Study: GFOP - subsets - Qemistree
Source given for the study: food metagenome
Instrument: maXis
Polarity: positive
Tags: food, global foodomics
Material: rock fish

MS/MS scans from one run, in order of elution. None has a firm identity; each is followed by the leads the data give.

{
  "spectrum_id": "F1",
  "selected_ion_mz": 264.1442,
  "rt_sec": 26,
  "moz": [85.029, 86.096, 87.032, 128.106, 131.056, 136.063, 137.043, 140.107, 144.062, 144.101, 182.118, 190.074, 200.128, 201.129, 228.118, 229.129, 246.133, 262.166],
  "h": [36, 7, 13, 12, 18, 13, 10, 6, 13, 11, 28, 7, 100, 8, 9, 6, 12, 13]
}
Best ion formula, uncertain: C11H22NO6+. This ion alone may not settle the call.
Peak formulas, by exact mass: 85.029 C4H5O2+; 86.096 C5H12N+; 128.106 C7H14NO+; 137.043 C4H9O5+; 140.107 C8H14NO+; 144.101 C7H14NO2+; 182.118 C10H16NO2+ (loss of CH6O4); 200.128 C10H18NO3+ (loss of CH2O2 + H2O); 246.133 C11H20NO5+ (loss of H2O)

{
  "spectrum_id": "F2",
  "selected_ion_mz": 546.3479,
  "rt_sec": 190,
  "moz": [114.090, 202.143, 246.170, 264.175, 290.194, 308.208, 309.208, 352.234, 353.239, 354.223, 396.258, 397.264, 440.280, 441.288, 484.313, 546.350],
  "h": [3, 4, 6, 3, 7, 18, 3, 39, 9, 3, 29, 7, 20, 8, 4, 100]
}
Ion C24H52NO12+, likely [M+H]+ of C24H51NO12; structure open.

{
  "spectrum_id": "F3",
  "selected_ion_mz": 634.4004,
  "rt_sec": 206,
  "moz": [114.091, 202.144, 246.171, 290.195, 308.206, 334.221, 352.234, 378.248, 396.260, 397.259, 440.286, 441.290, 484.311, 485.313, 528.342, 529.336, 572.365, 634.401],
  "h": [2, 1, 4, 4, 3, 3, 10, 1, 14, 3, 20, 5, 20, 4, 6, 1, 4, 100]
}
Best ion formula, uncertain: C28H60NO14+.
Peak formulas, by exact mass: 114.091 C6H12NO+; 202.144 C10H20NO3+; 290.195 C14H28NO5+; 308.206 C14H30NO6+; 334.221 C16H32NO6+; 440.286 C20H42NO9+; 484.311 C22H46NO10+; 572.365 C26H54NO12+ (loss of C2H6O2); 634.401 C28H60NO14+ precursor

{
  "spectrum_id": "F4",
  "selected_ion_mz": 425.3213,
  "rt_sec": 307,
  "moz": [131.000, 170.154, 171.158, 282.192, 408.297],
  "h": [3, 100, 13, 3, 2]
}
Ranked ion formulas (unconfirmed): C20H45N2O7+ 0.10. By mass alone: 170.154 C10H20NO+.

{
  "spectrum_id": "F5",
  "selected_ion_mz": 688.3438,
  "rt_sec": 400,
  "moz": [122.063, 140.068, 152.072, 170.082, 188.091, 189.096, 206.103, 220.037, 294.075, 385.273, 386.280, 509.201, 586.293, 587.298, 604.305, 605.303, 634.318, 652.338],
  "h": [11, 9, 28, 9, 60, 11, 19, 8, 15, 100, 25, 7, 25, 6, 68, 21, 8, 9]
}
Tentatively CCC=CCC=CCC=CCC=CCC=CCC=CCCC(=O)OC(CO)COP(=O)(O)OCCNCC1(O)OCC(O)C(O)C1O or a related isomer (C33H54NO12P, [M+H]+).
Candidates for C33H54NO12P [M+H]+, with the chance of each: CCC=CCC=CCC=CCC=CCC=CCC=CCCC(=O)OC(CO)COP(=O)(O)OCCNCC1(O)OCC(O)C(O)C1O 37%; CCC=CCC=CCC=CCC=CCC=CCC=CCCC(=O)OCC(O)COP(=O)(O)OCCNCC1(O)OCC(O)C(O)C1O 33%; other 30%
Peak formulas, by exact mass: 188.091 C8H14NO4+; 206.103 C8H16NO5+; 220.037 C7H11NO5P+; 294.075 C17H12NO4+; 385.273 C25H37O3+; 386.280 C21H41NO3P+; 586.293 C32H45NO7P+

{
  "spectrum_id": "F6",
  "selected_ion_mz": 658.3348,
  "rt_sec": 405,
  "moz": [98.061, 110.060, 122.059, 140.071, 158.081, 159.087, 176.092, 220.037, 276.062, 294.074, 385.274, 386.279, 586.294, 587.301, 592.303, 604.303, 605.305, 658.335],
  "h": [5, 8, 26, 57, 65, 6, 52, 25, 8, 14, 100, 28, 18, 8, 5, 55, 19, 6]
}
Mass differences fit 3 H2O to 604.303. By mass alone: 158.081 C7H12NO3+, 140.071 C7H10NO2+, 110.060 C6H8NO+.

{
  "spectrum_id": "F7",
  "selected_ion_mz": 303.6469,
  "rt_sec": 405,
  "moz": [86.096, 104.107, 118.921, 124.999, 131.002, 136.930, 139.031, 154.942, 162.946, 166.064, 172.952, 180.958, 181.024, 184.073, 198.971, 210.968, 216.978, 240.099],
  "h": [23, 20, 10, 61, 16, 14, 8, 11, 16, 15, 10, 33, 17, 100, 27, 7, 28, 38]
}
By mass alone: 86.096 C5H12N+.

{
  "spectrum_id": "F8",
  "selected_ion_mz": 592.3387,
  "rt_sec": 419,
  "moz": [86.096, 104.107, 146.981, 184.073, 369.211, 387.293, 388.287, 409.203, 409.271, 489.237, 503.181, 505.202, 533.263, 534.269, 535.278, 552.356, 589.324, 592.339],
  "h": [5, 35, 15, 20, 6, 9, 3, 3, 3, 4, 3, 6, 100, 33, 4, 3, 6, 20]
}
Tentatively the lipid LPC 22:5 (C30H52NO7P, [M+Na]+).
Peak formulas, by exact mass: 86.096 C5H12N+; 104.107 C5H14NO+; 146.981 C2H5NaO4P+; 489.237 C25H39NaO6P+; 533.263 C27H43NaO7P+ (loss of C3H9N); 592.339 C30H52NNaO7P+ precursor

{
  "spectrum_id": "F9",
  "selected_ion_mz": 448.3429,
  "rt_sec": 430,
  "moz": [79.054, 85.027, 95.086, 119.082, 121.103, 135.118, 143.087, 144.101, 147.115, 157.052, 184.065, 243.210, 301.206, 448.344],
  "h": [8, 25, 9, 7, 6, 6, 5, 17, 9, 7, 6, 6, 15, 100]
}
Composition C27H46NO4+; not identified further.

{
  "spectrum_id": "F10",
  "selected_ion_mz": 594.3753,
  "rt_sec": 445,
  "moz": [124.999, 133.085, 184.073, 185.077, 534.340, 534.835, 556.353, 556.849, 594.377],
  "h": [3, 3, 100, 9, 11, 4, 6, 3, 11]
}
Ranked ion formulas (unconfirmed): C31H52N3O8+ 0.16.

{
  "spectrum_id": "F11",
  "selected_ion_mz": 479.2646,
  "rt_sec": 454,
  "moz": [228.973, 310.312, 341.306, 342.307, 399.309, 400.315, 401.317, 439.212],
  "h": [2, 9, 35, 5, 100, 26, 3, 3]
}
Best ion formula, uncertain: C21H44NaO8S+.

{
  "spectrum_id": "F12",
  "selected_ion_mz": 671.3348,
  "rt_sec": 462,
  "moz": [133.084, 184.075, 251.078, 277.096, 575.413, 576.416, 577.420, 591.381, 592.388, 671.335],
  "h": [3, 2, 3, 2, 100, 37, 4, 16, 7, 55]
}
Best ion formula, uncertain: C39H52KO7+. This ion alone may not settle the call. Some main peaks are unassigned, so the spectrum may be mixed.

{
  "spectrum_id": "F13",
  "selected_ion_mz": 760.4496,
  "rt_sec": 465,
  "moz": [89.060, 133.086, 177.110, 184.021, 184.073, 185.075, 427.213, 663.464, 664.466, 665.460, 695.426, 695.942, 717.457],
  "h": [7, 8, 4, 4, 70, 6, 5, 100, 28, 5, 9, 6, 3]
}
By mass alone: 133.086 C6H13O3+, 89.060 C4H9O2+.

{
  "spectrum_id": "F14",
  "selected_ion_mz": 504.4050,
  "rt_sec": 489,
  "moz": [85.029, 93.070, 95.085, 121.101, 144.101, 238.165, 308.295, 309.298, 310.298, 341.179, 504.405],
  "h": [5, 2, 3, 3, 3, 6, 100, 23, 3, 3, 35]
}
Ranked ion formulas (unconfirmed): C31H54NO4+ 0.73. The first would be C31H53NO4 as [M+H]+. Under C31H54NO4+: peaks explained: 308.295 C20H38NO+, 85.029 C4H5O2+.

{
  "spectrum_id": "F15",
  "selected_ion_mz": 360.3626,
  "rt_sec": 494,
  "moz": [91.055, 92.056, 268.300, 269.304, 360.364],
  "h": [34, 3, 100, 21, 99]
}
[M]+ of C25H46N; probably Cetalkonium, CCCCCCCCCCCCCCCC[N+](C)(C)Cc1ccccc1 or a near isomer. Likely class: Benzene and substituted derivatives. This scan alone may not settle the call.
Candidates for C25H46N [M]+, with the chance of each: Cetalkonium, CCCCCCCCCCCCCCCC[N+](C)(C)Cc1ccccc1 89%; other 11%
Peak formulas, by exact mass: 91.055 C7H7+; 268.300 C18H38N+ (loss of C7H8); 360.364 C25H46N+ precursor

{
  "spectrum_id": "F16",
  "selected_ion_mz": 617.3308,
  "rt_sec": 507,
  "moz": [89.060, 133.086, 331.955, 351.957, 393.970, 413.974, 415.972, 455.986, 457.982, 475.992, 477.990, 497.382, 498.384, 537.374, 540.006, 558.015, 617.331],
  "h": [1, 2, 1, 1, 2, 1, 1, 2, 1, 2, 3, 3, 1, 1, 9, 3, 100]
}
Mass differences fit SO3 to 537.374. By mass alone: 133.086 C6H13O3+, 89.060 C4H9O2+. Often a marker: 133.086 (polyethylene glycol unit); isomers are possible.

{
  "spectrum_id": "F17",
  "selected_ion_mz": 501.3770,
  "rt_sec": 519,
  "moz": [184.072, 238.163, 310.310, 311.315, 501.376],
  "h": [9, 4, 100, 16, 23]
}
Best ion formula, uncertain: C26H54NaO7+. This ion alone may not settle the call.

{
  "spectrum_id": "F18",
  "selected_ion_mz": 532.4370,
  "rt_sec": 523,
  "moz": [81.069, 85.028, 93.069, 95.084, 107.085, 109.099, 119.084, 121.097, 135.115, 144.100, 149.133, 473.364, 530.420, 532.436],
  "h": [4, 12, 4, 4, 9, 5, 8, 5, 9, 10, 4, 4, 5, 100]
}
Best ion formula, uncertain: C33H58NO4+.

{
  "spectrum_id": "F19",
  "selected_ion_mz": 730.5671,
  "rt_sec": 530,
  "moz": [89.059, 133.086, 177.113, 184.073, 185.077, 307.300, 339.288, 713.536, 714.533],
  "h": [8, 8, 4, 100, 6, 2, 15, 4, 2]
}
By mass alone: 133.086 C6H13O3+, 89.059 C4H9O2+.

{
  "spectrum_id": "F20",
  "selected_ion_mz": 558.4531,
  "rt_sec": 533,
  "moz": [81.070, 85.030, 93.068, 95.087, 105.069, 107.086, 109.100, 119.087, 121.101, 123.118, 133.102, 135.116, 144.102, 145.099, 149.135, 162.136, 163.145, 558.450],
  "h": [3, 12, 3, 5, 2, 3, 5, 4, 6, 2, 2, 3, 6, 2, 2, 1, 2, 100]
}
By mass alone: 144.102 C7H14NO2+, 135.116 C10H15+, 133.102 C10H13+, 121.101 C9H13+, 107.086 C8H11+, 81.070 C6H9+.

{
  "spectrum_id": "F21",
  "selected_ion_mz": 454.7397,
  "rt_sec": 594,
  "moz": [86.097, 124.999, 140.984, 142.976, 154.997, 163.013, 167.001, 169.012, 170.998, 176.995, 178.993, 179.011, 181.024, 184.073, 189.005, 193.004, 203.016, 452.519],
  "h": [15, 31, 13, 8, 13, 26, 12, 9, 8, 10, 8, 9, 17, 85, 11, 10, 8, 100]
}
By mass alone: 86.097 C5H12N+.

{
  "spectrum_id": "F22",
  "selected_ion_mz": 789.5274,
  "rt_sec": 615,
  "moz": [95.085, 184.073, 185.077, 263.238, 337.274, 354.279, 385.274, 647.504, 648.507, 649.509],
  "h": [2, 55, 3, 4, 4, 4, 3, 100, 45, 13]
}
Best ion formula, uncertain: C45H75NO8P+. What was isolated is the M+1 isotope of that ion.

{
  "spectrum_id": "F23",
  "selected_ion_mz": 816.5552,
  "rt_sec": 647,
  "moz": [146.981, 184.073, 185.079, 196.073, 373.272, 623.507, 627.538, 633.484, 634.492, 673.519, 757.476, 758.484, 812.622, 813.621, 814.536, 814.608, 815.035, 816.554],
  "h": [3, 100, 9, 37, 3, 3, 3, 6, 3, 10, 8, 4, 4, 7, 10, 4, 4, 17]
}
Best ion formula, uncertain: C45H80NNaO8P+. This ion alone may not settle the call.
Peak formulas, by exact mass: 757.476 C42H71NaO8P+ (loss of C3H9N); 816.554 C45H80NNaO8P+ precursor

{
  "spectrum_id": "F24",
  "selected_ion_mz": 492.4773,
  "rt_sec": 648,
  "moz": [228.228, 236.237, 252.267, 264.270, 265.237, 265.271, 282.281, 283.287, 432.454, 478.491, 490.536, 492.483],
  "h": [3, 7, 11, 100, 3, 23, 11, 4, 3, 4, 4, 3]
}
Composition C32H62NO2+; not identified further. This ion alone may not settle the call.

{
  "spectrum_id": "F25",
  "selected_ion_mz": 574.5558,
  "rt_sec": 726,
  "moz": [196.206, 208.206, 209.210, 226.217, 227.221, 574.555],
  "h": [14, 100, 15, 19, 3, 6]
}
Likely the lipid Cer 38:2;O2 (C38H73NO3, [M+H-H2O]+).
Peak formulas, by exact mass: 196.206 C13H26N+; 208.206 C14H26N+; 574.555 C38H72NO2+ precursor
